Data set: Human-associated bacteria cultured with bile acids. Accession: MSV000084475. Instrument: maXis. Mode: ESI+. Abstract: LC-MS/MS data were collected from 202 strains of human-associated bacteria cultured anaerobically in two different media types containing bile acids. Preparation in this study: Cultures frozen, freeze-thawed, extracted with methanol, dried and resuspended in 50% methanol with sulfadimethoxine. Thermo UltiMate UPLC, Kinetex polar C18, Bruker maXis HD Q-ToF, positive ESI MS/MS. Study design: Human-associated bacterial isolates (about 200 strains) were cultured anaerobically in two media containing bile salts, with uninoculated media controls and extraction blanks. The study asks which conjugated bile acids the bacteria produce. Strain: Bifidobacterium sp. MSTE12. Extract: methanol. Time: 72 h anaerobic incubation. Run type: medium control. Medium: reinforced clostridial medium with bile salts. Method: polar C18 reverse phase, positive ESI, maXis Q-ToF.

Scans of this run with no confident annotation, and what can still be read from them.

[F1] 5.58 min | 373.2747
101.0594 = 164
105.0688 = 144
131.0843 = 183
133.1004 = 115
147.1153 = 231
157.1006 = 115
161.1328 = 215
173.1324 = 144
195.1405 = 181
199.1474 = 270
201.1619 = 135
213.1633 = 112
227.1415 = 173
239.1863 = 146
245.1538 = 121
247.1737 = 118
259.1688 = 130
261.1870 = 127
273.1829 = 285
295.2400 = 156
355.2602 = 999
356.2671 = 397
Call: Ion formula C24H37O3+; adduct and structure open.

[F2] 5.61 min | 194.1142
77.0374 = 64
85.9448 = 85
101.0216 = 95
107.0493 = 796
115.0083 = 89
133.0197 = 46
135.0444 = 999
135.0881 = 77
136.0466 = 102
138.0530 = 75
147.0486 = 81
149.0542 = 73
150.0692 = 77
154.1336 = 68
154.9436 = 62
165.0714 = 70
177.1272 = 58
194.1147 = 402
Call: Unassigned.

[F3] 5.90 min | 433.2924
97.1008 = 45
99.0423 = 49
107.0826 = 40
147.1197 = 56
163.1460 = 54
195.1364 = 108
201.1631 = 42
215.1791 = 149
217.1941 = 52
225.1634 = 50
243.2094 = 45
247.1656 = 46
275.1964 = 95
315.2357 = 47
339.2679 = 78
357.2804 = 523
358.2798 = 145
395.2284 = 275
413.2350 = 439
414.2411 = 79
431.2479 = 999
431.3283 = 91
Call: Ion formula C24H42NaO5+; adduct and structure open. This ion alone may not settle the call. Some main peaks are unassigned, so the spectrum may be mixed.

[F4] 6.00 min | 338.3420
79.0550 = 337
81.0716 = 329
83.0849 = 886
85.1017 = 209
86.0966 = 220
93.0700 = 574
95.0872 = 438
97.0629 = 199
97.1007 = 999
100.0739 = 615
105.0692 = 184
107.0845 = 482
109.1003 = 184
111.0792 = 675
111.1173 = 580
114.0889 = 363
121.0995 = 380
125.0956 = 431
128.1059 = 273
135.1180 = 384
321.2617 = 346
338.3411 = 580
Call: Ion formula C22H44NO+; adduct and structure open.

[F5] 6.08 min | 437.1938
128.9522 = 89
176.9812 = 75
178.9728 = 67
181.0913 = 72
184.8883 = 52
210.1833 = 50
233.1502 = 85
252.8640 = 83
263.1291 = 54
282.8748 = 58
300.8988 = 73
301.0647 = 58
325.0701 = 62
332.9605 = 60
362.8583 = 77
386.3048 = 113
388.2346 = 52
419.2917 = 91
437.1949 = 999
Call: Tentative composition C24H30NaO6+. A better scan would help confirm this.

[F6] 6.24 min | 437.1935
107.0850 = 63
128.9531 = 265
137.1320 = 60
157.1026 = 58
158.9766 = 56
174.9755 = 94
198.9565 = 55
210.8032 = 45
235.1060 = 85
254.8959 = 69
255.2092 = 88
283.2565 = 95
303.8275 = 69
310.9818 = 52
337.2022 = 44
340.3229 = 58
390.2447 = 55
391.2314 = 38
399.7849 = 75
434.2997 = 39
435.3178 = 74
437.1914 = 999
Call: Tentative composition C24H30NaO6+.

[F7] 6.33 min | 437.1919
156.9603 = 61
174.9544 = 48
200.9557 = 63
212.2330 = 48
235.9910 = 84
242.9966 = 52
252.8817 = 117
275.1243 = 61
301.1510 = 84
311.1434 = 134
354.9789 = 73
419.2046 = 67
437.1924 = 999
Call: Tentative composition C24H30NaO6+. A better scan would help confirm this.

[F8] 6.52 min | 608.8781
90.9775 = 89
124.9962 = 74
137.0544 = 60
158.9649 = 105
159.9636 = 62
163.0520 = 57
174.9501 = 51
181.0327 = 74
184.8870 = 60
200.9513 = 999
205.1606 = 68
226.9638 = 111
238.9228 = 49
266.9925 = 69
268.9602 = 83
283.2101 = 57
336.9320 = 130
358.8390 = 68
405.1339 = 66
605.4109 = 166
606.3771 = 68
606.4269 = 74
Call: Likely inorganic or metal-containing ion. A better scan would help confirm this. Confidence 0.78.

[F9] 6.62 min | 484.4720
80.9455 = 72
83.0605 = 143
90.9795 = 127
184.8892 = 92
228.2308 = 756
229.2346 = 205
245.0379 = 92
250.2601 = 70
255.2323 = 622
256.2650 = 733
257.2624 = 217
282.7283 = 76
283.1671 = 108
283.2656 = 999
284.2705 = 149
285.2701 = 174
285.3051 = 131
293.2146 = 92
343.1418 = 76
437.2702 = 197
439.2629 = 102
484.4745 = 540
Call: Ion formula C30H62NO3+; adduct and structure open. A better scan would help confirm this.

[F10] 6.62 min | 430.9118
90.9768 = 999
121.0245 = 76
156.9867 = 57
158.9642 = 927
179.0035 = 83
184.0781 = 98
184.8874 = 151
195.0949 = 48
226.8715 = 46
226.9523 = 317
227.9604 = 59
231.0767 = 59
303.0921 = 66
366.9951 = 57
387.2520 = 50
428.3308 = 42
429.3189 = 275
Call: Reads as salt cluster ion (C6H6O12Na7+). Confidence 0.84.

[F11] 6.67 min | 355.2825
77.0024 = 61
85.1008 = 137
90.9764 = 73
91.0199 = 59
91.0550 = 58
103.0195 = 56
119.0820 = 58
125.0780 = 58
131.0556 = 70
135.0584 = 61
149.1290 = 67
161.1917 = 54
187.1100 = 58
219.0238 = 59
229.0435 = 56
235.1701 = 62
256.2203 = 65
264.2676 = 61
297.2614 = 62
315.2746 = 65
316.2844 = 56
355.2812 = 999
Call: By mass alone: 91.0550 C7H7+, 85.1008 C6H13+. Often a marker: 91.0550 (benzyl or tropylium); isomers are possible.

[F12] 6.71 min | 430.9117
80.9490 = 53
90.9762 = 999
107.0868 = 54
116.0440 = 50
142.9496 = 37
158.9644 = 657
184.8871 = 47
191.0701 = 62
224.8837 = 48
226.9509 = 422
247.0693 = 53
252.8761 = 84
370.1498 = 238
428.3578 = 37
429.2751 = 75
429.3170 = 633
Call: Reads as salt cluster ion (C6H6O12Na7+). Confidence 0.84.

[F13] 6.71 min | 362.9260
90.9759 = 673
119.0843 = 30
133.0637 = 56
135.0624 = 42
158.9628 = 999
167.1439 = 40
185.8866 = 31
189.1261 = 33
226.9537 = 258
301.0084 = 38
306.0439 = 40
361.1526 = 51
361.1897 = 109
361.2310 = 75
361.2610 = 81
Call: Likely inorganic or metal-containing ion. Confidence 0.80.

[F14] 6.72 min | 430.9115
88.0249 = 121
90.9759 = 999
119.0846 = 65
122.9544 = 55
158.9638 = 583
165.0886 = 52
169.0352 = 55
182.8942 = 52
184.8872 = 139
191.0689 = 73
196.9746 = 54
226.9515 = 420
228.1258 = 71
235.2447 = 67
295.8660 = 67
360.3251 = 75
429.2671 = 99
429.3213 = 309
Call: Reads as salt cluster ion (C6H6O12Na7+). Confidence 0.84.

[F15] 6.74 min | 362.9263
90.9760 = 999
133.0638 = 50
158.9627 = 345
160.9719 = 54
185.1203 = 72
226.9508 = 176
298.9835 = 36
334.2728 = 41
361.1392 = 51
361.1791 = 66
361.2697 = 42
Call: Likely inorganic or metal-containing ion. Confidence 0.80.

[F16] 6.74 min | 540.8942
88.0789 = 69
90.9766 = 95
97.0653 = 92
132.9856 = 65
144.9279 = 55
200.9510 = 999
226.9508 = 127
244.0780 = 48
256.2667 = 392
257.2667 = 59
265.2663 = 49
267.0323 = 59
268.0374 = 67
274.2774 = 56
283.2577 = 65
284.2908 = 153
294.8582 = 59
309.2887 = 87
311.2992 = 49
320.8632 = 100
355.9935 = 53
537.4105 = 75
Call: Likely inorganic or metal-containing ion. A better scan would help confirm this. Confidence 0.73.

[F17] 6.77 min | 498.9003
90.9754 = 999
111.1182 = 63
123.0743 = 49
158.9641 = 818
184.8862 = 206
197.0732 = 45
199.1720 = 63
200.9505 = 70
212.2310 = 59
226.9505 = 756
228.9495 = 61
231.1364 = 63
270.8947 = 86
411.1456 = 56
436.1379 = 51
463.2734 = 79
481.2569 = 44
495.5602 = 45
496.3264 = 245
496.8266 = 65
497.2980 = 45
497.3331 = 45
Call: Likely inorganic or metal-containing ion. Confidence 0.80.

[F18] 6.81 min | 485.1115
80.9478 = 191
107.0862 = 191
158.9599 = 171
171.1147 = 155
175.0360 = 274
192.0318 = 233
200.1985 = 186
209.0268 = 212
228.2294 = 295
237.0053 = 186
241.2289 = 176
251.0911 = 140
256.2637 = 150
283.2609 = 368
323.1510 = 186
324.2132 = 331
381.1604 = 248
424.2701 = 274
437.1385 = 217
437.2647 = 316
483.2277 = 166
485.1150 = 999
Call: Tentative composition C23H21F3N2NaO3S+. This ion alone may not settle the call.

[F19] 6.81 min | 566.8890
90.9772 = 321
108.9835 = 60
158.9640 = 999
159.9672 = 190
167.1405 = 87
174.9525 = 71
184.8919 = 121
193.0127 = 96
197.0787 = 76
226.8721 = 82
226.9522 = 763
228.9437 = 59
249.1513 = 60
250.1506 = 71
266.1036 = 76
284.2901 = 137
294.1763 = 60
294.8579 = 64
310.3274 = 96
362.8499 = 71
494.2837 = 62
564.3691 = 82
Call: Likely inorganic or metal-containing ion. A better scan would help confirm this. Confidence 0.78.

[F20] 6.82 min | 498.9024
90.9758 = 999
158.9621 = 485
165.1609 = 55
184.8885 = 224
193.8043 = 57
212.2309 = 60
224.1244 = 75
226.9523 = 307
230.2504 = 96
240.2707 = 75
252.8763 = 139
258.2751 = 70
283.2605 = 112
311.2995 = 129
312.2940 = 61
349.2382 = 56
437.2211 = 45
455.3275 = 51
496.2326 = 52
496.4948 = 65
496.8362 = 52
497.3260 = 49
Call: Likely inorganic or metal-containing ion. A better scan would help confirm this. Confidence 0.61.

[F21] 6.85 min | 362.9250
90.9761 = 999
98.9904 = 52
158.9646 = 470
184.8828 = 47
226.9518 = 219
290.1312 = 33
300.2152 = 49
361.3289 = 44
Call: Likely inorganic or metal-containing ion. Confidence 0.80.

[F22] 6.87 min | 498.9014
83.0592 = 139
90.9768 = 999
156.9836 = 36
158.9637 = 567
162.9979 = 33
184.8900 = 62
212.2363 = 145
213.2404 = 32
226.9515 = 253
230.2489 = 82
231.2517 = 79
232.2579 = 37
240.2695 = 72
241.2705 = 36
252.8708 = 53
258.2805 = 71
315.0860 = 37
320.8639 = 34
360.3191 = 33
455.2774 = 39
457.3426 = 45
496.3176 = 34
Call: Likely inorganic or metal-containing ion. Confidence 0.80.
